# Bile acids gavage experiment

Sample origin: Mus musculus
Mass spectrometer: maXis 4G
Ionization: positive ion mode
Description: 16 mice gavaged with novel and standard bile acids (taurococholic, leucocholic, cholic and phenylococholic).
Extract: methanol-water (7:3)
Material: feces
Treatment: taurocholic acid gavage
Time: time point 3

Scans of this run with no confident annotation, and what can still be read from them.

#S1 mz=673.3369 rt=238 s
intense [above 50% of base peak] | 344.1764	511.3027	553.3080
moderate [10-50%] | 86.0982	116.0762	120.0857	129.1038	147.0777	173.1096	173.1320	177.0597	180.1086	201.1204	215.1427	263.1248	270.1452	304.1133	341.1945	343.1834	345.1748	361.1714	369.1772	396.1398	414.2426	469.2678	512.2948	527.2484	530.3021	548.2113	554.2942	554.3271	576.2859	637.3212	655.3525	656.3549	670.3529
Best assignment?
Ion C32H50N4NaO10+, likely [M+Na]+ of C32H50N4O10; structure open. This ion alone may not settle the call.
Fragment ions: 173.1320: C13H17+ | 201.1204: C7H18N2NaO3+ | 215.1427: C15H19O+ | 548.2113: C23H33N4NaO10+• | 553.3080: C26H46N2NaO9+ (C6H4N2O lost) | 576.2859: C27H43N3NaO9+ (C5H7NO lost)

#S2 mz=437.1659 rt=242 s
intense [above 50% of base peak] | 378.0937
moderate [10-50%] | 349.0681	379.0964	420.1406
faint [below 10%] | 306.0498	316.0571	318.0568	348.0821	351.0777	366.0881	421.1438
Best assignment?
Mass differences fit NH3 to 420.1406, C3H9N to 378.0937.

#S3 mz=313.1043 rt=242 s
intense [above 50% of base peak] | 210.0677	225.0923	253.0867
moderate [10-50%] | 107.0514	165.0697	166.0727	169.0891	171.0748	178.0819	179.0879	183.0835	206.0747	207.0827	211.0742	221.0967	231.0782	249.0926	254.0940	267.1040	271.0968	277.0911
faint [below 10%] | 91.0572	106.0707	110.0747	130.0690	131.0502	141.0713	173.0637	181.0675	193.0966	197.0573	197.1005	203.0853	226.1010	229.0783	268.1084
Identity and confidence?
Ion C18H17O5+, likely [M+H]+ of C18H16O5; structure open.
Fragment ions: 131.0502: C9H7O+ (C9H10O4 lost) | 141.0713: C11H9+ (C7H8O5 lost) | 165.0697: C13H9+ (C5H8O5 lost) | 203.0853: C16H11+ (C2H6O5 lost) | 210.0677: C14H10O2+• | 211.0742: C14H11O2+ (C4H6O3 lost) | 221.0967: C16H13O+ (C2H4O4 lost) | 225.0923: C15H13O2+ (C3H4O3 lost) | 249.0926: C17H13O2+ (CH2O2 + H2O lost) | 253.0867: C16H13O3+ (C2H4O2 lost) | 254.0940: C16H14O3+• | 267.1040: C17H15O3+ (CH2O2 lost) | 271.0968: C16H15O4+ (C2H2O lost)

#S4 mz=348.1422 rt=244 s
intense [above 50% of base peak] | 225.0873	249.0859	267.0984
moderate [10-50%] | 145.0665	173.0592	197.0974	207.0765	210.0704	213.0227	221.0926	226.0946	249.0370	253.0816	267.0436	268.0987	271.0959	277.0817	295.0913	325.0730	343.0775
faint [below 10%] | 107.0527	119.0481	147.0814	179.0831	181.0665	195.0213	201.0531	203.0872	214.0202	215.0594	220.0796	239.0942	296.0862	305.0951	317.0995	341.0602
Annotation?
The ion is C18H22NO6+. A better scan would help confirm this. Much of the strong signal is not assigned to this ion.

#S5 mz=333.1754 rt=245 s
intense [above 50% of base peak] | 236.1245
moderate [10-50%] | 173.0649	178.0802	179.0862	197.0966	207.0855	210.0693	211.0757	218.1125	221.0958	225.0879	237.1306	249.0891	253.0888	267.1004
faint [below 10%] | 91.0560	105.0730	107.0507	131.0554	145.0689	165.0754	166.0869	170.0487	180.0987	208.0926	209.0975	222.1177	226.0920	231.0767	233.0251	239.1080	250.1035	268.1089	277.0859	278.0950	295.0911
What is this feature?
Ion formula probably C19H23F2N2O+.
Candidates for C19H22F2N2O [M+H]+, with the chance of each: 1-[2-[2-(difluoromethoxy)phenyl]-1-phenylethyl]piperazine, FC(F)Oc1ccccc1CC(c1ccccc1)N1CCNCC1 (0.32) | none of these (0.68)
Fragment ions: 91.0560: C4H8FO+ | 178.0802: C11H11FO+• | 197.0966: C14H13O+ (C5H10F2N2 lost) | 207.0855: C12H11F2N+• | 208.0926: C12H12F2N+ (C7H11NO lost) | 209.0975: C15H13O+ (C4H10F2N2 lost) | 236.1245: C14H16F2N+ (C5H7NO lost) | 250.1035: C14H14F2NO+ (C5H9N lost)

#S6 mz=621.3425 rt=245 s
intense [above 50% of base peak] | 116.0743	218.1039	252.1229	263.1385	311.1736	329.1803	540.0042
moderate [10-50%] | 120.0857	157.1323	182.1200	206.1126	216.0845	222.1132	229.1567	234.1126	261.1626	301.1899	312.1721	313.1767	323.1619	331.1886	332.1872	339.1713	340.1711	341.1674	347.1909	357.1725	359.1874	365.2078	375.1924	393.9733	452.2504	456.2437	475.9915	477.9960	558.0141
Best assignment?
Ion formula probably C31H49N4O9+.
Fragment ions: 206.1126: C7H16N3O4+ | 216.0845: C4H14N3O7+ | 218.1039: C9H16NO5+ | 222.1132: C12H16NO3+ | 229.1567: C11H21N2O3+ | 234.1126: C13H16NO3+ | 252.1229: C13H18NO4+ | 261.1626: C20H21+ | 263.1385: C14H19N2O3+ | 301.1899: C18H25N2O2+ | 312.1721: C18H22N3O2+ | 313.1767: C15H25N2O5+ | 323.1619: C16H23N2O5+ | 332.1872: C19H26NO4+ | 339.1713: C20H23N2O3+ | 347.1909: C14H27N4O6+ | 357.1725: C21H25O5+ | 359.1874: C21H27O5+ | 365.2078: C19H29N2O5+ | 375.1924: C20H27N2O5+ | 456.2437: C29H32N2O3+•

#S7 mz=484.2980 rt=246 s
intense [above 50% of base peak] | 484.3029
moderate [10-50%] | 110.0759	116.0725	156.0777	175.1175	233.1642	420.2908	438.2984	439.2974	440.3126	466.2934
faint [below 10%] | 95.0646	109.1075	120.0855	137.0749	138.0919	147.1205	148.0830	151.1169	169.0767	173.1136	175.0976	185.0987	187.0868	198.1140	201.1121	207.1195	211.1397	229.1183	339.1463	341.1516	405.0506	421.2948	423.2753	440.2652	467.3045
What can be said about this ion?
Mass differences fit H2O to 466.2934, CO2 to 440.3126, CH2O2 to 438.2984.

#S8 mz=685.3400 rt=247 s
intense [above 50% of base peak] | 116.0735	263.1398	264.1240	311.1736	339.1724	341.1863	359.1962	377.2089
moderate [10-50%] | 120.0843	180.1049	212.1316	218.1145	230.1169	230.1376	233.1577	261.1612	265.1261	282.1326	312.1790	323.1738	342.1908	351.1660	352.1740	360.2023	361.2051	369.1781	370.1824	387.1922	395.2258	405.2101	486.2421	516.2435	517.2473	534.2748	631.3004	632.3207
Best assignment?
Ion C35H49N4O10+, likely [M+H]+ of C35H48N4O10; structure open.
Candidates for C35H48N4O10 [M+H]+, with the chance of each: CC(C)CC(NC(=O)C(Cc1ccccc1)NCC(=O)C(O)C(O)C(O)CO)C(=O)NC(Cc1ccccc1)C(=O)N1CCCC1C(=O)O (in silico) (0.10) | CCC(C)C(NC(=O)C(Cc1ccccc1)NCC(=O)C(O)C(O)C(O)CO)C(=O)NC(Cc1ccccc1)C(=O)N1CCCC1C(=O)O (in silico) (0.04) | none of these (0.86)
Fragment ions: 212.1316: C14H16N2+• | 218.1145: C8H16N3O4+ | 230.1169: C14H16NO2+ | 261.1612: C15H21N2O2+ | 263.1398: C14H19N2O3+ | 264.1240: C14H18NO4+ | 341.1863: C20H25N2O3+ | 359.1962: C20H27N2O4+ | 361.2051: C22H25N4O+ | 387.1922: C21H27N2O5+ | 405.2101: C19H33O9+ | 631.3004: C31H43N4O10+ (C4H6 lost) | 632.3207: C32H46N3O10+ (C3H3N lost)

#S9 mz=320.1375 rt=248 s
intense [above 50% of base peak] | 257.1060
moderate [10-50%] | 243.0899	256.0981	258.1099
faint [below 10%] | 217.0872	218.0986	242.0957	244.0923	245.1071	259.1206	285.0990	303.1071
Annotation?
Ion C19H18N3O2+, likely [M+H]+ of C19H17N3O2; structure open. Class: Indoles and derivatives.
Candidates for C19H17N3O2 [M+H]+, with the chance of each: 2-amino-3-[2-(1H-indol-3-yl)-1H-indol-3-yl]propanoic acid, NC(Cc1c(-c2c[nH]c3ccccc23)[nH]c2ccccc12)C(=O)O (0.17) | none of these (0.83)
Fragment ions: 242.0957: C18H12N+ (CH6N2O2 lost) | 245.1071: C17H13N2+ (C2H5NO2 lost) | 256.0981: C18H12N2+• | 257.1060: C18H13N2+ (CH5NO2 lost)

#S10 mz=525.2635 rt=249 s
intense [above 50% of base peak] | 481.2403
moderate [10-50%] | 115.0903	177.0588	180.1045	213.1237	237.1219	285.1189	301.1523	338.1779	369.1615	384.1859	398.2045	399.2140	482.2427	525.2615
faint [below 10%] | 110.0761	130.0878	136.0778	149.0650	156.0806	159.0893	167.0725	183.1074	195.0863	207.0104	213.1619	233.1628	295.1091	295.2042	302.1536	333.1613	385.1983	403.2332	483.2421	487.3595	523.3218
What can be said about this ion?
Ion C26H38N4NaO6+, likely [M+Na]+ of C26H38N4O6; structure open. This ion alone may not settle the call.
Fragment ions: 156.0806: C11H10N+ | 159.0893: C8H12N2Na+ | 295.1091: C17H15N2O3+ | 302.1536: C19H21NNaO+ | 369.1615: C24H21N2O2+ (C2H17N2NaO4 lost) | 384.1859: C25H24N2O2+• | 385.1983: C21H30NaO5+ (C5H8N4O lost) | 398.2045: C20H29N3NaO4+ (C6H9NO2 lost) | 481.2403: C24H34N4NaO5+ (C2H4O lost)

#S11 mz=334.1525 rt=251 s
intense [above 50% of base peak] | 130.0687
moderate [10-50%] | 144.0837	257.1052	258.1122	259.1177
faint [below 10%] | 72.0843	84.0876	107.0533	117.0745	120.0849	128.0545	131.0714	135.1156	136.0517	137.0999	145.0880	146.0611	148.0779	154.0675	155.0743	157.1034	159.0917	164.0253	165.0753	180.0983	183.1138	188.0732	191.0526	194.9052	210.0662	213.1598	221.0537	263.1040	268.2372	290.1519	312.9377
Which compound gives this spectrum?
The ion is C20H20N3O2+. Much of the strong signal is not assigned to this ion.

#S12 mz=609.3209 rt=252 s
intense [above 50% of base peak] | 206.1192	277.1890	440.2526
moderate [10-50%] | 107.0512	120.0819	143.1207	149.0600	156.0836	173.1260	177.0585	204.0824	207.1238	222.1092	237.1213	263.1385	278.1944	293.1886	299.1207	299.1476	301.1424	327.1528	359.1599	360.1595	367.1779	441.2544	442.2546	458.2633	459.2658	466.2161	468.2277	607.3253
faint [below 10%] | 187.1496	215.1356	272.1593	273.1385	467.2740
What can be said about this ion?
By mass alone: 120.0819 C8H10N+.

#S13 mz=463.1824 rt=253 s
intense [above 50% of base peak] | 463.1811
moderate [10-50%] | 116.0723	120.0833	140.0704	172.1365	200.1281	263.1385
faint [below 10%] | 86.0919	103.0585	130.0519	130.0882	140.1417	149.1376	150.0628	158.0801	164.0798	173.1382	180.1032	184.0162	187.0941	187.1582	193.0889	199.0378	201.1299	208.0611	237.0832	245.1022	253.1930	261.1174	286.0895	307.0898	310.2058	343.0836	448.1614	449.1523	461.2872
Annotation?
The ion is C24H28N2NaO6+. This ion alone may not settle the call.

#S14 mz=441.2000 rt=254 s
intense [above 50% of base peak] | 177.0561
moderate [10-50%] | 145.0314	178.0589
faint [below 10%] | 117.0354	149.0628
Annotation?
Likely Diferuloyl putrescine, COc1cc(C=CC(=O)NCCCCNC(=O)C=Cc2ccc(O)c(OC)c2)ccc1O (C24H28N2O6, [M+H]+).
Candidates for C24H28N2O6 [M+H]+, with the chance of each: Diferuloyl putrescine, COc1cc(C=CC(=O)NCCCCNC(=O)C=Cc2ccc(O)c(OC)c2)ccc1O (0.82) | none of these (0.18)
Fragment ions: 177.0561: C10H9O3+ feruloyl acylium

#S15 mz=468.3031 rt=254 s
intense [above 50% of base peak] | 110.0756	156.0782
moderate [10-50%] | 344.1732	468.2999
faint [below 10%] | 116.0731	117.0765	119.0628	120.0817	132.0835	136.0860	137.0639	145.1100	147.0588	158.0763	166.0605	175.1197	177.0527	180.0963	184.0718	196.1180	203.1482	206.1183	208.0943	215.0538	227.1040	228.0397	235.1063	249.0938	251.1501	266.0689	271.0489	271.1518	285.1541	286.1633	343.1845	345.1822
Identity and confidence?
Ion formula probably C24H42N3O6+. A better scan would help confirm this.

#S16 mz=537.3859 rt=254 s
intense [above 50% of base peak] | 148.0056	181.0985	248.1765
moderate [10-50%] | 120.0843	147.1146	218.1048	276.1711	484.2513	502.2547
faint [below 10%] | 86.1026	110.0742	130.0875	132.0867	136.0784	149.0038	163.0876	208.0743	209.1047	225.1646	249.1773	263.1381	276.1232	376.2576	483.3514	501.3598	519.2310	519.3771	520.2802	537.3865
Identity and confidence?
Ion C30H53N2O6+, likely [M+H]+ of C30H52N2O6; structure open. Much of the strong signal is not assigned to this ion.
